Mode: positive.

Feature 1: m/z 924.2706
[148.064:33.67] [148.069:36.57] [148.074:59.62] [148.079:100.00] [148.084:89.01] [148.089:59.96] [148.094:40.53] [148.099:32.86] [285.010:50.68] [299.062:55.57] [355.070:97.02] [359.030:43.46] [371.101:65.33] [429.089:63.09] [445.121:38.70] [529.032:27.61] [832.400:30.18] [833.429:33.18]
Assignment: Likely siloxane background ion. This scan alone may not settle the call. (p = 0.93). It comes off at 921 s.

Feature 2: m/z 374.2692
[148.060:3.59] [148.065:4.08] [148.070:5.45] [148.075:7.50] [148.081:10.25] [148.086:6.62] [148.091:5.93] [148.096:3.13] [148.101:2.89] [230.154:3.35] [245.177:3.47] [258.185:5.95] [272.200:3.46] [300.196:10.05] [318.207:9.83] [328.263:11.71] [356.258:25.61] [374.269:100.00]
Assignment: Likely formula C23H35NO3 ([M+H]+, ion C23H36NO3+). (p = 0.84). It comes off at 927 s.
Peak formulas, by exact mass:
m/z 374.269 C23H36NO3+ (precursor)
m/z 356.258 C23H34NO2+ (H2O lost)
m/z 328.263 C22H34NO+ (CH2O2 lost)
m/z 318.207 C19H28NO3+ (C4H8 lost)
m/z 300.196 C19H26NO2+ (C4H10O lost)
m/z 272.200 C18H26NO+
m/z 258.185 C17H24NO+
m/z 245.177 C16H23NO+•
m/z 230.154 C15H20NO+

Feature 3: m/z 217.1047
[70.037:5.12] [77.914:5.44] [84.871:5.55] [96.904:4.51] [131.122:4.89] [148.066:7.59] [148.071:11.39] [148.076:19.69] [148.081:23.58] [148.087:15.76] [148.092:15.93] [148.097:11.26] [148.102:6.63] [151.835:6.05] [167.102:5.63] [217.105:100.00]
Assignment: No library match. No confident formula. It comes off at 931 s.

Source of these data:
Instrument: Orbitrap Fusion Lumos
Preparation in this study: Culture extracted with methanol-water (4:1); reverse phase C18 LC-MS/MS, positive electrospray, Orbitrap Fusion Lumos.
Run type: medium control
Material: bacterial culture
Genotype: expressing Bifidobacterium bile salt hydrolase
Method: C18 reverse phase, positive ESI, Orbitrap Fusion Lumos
Strain: BL21(DE3)
Bile acid set: conjugated (TG)
Extract: methanol-water (4:1)
Title: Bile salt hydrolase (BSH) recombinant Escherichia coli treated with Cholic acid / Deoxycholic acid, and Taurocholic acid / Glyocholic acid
